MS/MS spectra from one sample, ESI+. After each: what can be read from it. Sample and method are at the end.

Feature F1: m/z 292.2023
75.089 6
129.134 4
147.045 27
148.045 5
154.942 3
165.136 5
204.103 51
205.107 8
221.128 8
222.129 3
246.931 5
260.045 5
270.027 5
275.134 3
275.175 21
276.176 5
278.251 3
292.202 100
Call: Likely formula C16H25N3O2 ([M+H]+, ion C16H26N3O2+). A better scan would help confirm this. Estimated probability 0.87. RT = 2.8 min.
Structure candidates for C16H25N3O2 [M+H]+, most likely first: NCCCCNCCCNC(=O)C=Cc1ccc(O)cc1 (in silico), p=0.09 | NCCCCNCCCNC(=O)C=Cc1cccc(O)c1 (in silico), p=0.04 | p-Coumaroyl spermidine, NCCCNCCCCNC(=O)C=Cc1ccc(O)cc1, p=0.04 | something else, p=0.83
Peak assignments: m/z 147.045 C9H7O2+ | m/z 204.103 C12H14NO2+ (loss of C4H12N2) | m/z 221.128 C12H17N2O2+ (loss of C4H9N) | m/z 275.175 C16H23N2O2+ (loss of NH3) | m/z 292.202 precursor

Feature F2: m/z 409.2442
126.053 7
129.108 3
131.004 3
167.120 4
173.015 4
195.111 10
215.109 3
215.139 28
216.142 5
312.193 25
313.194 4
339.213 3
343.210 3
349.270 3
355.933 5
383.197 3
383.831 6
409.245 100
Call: Ion formula probably C20H33N4O5+. Estimated probability 0.54. RT = 1.6 min.
Structure candidates for C20H32N4O5 [M+H]+, most likely first: CC(C)C(NC(=O)C1CCCN1C(=O)C1CCCN1C(=O)C1CCCN1)C(=O)O (in silico), p=0.12 | something else, p=0.88
Peak assignments: m/z 215.139 C10H19N2O3+ | m/z 312.193 C15H26N3O4+ (loss of C5H7NO) | m/z 409.245 precursor

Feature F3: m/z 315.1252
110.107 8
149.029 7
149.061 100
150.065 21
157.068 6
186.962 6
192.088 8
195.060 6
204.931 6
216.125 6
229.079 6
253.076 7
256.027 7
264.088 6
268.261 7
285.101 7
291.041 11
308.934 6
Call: Ion formula probably C18H19O5+. A better scan would help confirm this. Much of the strong signal is not assigned to this ion. RT = 1.1 min

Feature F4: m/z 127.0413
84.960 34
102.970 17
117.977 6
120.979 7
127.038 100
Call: Likely inorganic or metal-containing ion. A better scan would help confirm this. Estimated probability 0.63. RT = 1.2 min

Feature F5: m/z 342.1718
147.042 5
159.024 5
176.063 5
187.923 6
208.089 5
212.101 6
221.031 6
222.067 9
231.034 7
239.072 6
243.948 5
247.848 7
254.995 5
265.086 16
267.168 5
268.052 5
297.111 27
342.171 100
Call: Ion formula C20H24NO4+; adduct and structure open. RT = 2.4 min

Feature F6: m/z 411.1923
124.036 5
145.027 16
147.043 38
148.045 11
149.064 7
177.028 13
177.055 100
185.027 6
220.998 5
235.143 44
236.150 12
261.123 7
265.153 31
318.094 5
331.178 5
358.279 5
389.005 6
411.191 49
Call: Tentatively COc1cc(C=CC(=O)NCCCCNC(=O)C=Cc2ccc(O)cc2)ccc1O (C23H26N2O5, [M+H]+). Likely class: Cinnamic acids and derivatives. Estimated probability 0.67. RT = 3.4 min.
Structure candidates for C23H26N2O5 [M+H]+, most likely first: COc1cc(C=CC(=O)NCCCCNC(=O)C=Cc2ccc(O)cc2)ccc1O, p=0.67 | Coumaroyl feruloylputrescine, COc1cc(C=CC(=O)N(CCCCN)C(=O)C=Cc2ccc(O)cc2)ccc1O, p=0.07 | something else, p=0.26
Peak assignments: m/z 147.043 C9H7O2+ | m/z 177.028 C8H5N2O3+ | m/z 177.055 C10H9O3+ | m/z 235.143 C13H19N2O2+ | m/z 261.123 C14H17N2O3+ | m/z 265.153 C14H21N2O3+ | m/z 331.178 C22H23N2O+ (loss of CH4O4) | m/z 411.191 precursor

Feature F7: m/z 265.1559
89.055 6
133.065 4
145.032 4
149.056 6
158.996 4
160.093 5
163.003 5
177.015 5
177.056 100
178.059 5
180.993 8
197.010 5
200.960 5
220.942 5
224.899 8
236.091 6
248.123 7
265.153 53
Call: Ion formula C14H21N2O3+; adduct and structure open. A better scan would help confirm this. Much of the strong signal is not assigned to this ion. RT = 1.9 min

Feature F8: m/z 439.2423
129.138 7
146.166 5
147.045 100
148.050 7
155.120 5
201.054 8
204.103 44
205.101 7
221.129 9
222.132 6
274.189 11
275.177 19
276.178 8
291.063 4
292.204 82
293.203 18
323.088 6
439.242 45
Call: Tentatively Dicoumaroyl Spermidine, O=C(C=Cc1ccc(O)cc1)NCCCCNCCCNC(=O)C=Cc1ccc(O)cc1 or a related isomer (C25H31N3O4, [M+H]+). The selected precursor is its M+1 isotope peak. Estimated probability 0.70. RT = 2.7 min

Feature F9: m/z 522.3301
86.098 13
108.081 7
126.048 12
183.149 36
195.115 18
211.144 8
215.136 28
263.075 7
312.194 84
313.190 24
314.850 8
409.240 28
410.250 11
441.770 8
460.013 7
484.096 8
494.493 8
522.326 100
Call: Likely formula C26H43N5O6 ([M+H]+, ion C26H44N5O6+). A better scan would help confirm this. Estimated probability 0.91. RT = 2.5 min.
Structure candidates for C26H43N5O6 [M+H]+, most likely first: CCC(C)C(N)C(=O)N1CCCC1C(=O)N1CCCC1C(=O)N1CCCC1C(=O)NC(C(=O)O)C(C)C (in silico), p=0.08 | CC(C)CC(N)C(=O)N1CCCC1C(=O)N1CCCC1C(=O)N1CCCC1C(=O)NC(C(=O)O)C(C)C (in silico), p=0.07 | something else, p=0.85
Peak assignments: m/z 108.081 C7H10N+ | m/z 183.149 C10H19N2O+ | m/z 195.115 C15H15+ | m/z 211.144 C11H19N2O2+ | m/z 263.075 C11H11N4O4+ | m/z 313.190 C19H25N2O2+ | m/z 522.326 precursor

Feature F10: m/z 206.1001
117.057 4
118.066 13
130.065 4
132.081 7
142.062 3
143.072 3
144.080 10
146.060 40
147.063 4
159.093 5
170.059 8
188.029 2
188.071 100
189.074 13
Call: Low-mass fragments fit 132.081 C9H10N+, 118.066 C8H8N+. No confident formula. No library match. RT = 0.9 min

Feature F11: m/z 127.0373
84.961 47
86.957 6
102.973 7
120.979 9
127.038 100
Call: Likely inorganic or metal-containing ion. Estimated probability 0.80. RT = 0.8 min

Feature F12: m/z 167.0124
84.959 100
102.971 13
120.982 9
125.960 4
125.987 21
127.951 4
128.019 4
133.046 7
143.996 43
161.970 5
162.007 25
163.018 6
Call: Likely inorganic or metal-containing ion. Estimated probability 0.80. RT = 1.5 min

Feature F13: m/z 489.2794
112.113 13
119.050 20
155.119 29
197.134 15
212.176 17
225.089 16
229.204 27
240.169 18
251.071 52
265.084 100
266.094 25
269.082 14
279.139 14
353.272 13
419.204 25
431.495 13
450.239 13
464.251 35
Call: Low-mass fragments fit 155.119 C8H15N2O+, 112.113 C7H14N+. No confident formula. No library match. RT = 2.4 min

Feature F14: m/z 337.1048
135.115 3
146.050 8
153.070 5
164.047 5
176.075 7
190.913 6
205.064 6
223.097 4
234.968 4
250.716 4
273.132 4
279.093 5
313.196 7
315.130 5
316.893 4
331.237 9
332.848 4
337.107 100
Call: Ion formula probably C18H18NaO5+. This ion alone may not settle the call. RT = 1.8 min

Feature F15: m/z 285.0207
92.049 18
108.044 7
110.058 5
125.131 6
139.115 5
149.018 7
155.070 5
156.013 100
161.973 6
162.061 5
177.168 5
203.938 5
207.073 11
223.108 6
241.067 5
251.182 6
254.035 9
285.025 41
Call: Ion formula C10H10ClN4O2S+; adduct and structure open. RT = 2.5 min

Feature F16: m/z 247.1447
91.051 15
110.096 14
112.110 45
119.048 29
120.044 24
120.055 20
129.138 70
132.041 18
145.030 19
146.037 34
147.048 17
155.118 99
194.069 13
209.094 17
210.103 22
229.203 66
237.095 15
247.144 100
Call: Ion formula probably C14H19N2O2+. A better scan would help confirm this. RT = 2.5 min

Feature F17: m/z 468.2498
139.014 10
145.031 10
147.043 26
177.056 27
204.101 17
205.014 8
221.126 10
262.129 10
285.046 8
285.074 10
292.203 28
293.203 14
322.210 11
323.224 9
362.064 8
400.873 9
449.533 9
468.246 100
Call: Likely formula C26H33N3O5 ([M+H]+, ion C26H34N3O5+). Estimated probability 0.73. RT = 2.7 min.
Structure candidates for C26H33N3O5 [M+H]+, most likely first: COc1cc(C=CC(=O)N(CCCN)CCCCNC(=O)C=Cc2ccc(O)cc2)ccc1O, p=0.09 | COc1cc(C=CC(=O)N(CCCCN)CCCNC(=O)C=Cc2ccc(O)cc2)ccc1O, p=0.08 | COc1cc(C=CC(=O)NCCCCNCCCNC(=O)C=Cc2ccc(O)cc2)ccc1O, p=0.06 | COc1cc(C=CC(=O)NCCCCN(CCCN)C(=O)C=Cc2ccc(O)cc2)ccc1O, p=0.06 | something else, p=0.71
Peak assignments: m/z 139.014 C5H3N2O3+ | m/z 204.101 C12H14NO2+ | m/z 285.074 C16H13O5+ | m/z 292.203 C16H26N3O2+ | m/z 293.203 C20H25N2+ | m/z 322.210 C17H28N3O3+ | m/z 468.246 precursor

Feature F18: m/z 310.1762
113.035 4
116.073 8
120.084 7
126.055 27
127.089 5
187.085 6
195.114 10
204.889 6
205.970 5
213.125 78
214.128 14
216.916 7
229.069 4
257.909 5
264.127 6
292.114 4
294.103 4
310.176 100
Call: Ion formula probably C15H24N3O4+. A better scan would help confirm this. Estimated probability 0.72. RT = 0.5 min.
Structure candidates for C15H23N3O4 [M+H]+, most likely first: Pro-Pro-Pro, O=C(O)C1CCCN1C(=O)C1CCCN1C(=O)C1CCCN1, p=0.14 | something else, p=0.86
Peak assignments: m/z 113.035 C4H5N2O2+ | m/z 126.055 C6H8NO2+ | m/z 195.114 C10H15N2O2+ | m/z 310.176 precursor

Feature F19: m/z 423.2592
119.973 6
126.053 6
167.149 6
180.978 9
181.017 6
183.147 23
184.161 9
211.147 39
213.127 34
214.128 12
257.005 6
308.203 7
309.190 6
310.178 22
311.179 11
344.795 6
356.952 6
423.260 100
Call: Ion formula C21H35N4O5+; adduct and structure open. A better scan would help confirm this. RT = 1.9 min

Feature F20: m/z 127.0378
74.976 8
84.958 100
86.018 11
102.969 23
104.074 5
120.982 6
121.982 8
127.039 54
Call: Likely inorganic or metal-containing ion. Estimated probability 0.80. RT = 3.3 min

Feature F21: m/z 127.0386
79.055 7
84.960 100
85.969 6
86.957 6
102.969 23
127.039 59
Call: Ion formula probably C6H7O3+. A better scan would help confirm this. Much of the strong signal is not assigned to this ion. RT = 0.6 min

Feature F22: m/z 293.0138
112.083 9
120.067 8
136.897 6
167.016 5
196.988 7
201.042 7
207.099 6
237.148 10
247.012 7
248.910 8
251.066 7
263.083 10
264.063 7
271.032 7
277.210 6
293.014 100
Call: Ion formula probably C9H10N4NaO2S2+. A better scan would help confirm this. RT = 2.2 min

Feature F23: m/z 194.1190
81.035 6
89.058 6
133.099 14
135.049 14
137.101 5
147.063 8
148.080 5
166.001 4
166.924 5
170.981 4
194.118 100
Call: Ion formula probably C11H16NO2+. A better scan would help confirm this. RT = 2.3 min

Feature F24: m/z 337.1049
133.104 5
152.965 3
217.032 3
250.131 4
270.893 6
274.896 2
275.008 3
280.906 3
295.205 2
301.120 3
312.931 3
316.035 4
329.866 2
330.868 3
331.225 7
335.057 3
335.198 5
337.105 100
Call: Ion formula C18H18NaO5+; adduct and structure open. This ion alone may not settle the call. RT = 3.0 min

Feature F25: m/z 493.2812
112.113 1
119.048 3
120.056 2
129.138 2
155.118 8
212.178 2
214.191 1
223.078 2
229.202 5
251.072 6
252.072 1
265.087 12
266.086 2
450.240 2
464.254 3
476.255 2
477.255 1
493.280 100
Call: Tentatively O=C1CC2NCCCNCCCCN(CCCN1)C(=O)C1c3c(cccc32)OC1c1ccc(O)cc1 or a related isomer (C28H36N4O4, [M+H]+). Estimated probability 0.51. RT = 2.5 min.
Structure candidates for C28H36N4O4 [M+H]+, most likely first: O=C1C2c3cc(ccc3OC2c2ccc(O)cc2)C2CC(O)=NCCCN1CCCCNCCCN2, p=0.27 | O=C1CC2NCCCNCCCCN(CCCN1)C(=O)C=Cc1ccc(O)c(c1)Oc1ccc2cc1, p=0.15 | O=C1CC2NCCCNCCCCN(CCCN1)C(=O)C1c3c(cccc32)OC1c1ccc(O)cc1, p=0.14 | something else, p=0.44
Peak assignments: m/z 112.113 C7H14N+ | m/z 119.048 C8H7O+ | m/z 120.056 C6H6N3+ | m/z 129.138 C7H17N2+ | m/z 155.118 C8H15N2O+ | m/z 214.191 C11H24N3O+ | m/z 229.202 C11H25N4O+ | m/z 265.087 C17H13O3+ | m/z 450.240 C26H32N3O4+ (loss of C2H5N) | m/z 464.254 C27H34N3O4+ (loss of CH3N) | m/z 476.255 C28H34N3O4+ (loss of NH3) | m/z 493.280 precursor

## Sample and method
Source: Homo sapiens
MS platform: impact
Sample metadata: method: C18 reverse phase, ESI positive, Maxis Impact HD; time: day 18; material: feces; clinical group: healthy; extract: ethanol-water (9:1)
Project: Malawi Legume Study
